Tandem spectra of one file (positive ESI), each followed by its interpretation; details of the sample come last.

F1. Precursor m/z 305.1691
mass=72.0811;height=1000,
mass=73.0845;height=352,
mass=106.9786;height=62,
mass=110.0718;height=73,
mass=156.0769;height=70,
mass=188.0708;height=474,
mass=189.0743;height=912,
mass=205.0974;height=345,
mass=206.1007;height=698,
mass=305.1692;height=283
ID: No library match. No confident formula. Fragments with one fitting formula: 156.0769 C6H10N3O2+, 110.0718 C5H8N3+, 72.0811 C4H10N+. Retention time: 3.1 min.

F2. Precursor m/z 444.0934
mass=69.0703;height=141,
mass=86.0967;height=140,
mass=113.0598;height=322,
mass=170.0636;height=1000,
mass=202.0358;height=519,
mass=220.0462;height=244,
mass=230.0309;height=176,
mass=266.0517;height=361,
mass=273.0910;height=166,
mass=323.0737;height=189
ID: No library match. Formula candidates: C22H22NO5S2+ (score 0.48, explains 94%). Fragments with one fitting formula: 113.0598 C6H9O2+, 86.0967 C5H12N+, 69.0703 C5H9+. Retention time: 3.1 min.

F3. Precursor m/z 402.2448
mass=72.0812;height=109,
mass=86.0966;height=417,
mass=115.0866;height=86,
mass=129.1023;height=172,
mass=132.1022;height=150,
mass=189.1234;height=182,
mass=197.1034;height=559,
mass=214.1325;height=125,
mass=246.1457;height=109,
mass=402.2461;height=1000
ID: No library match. No confident formula. Fragments with one fitting formula: 132.1022 C6H14NO2+, 129.1023 C6H13N2O+, 86.0966 C5H12N+. Retention time: 3.1 min.

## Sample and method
Instrument: Q Exactive
Sample metadata: extract: methanol-water 1:1; material: Onions; method: reverse phase C18, positive ESI, Q Exactive
Project: Burger ingredients common human diet
Tags: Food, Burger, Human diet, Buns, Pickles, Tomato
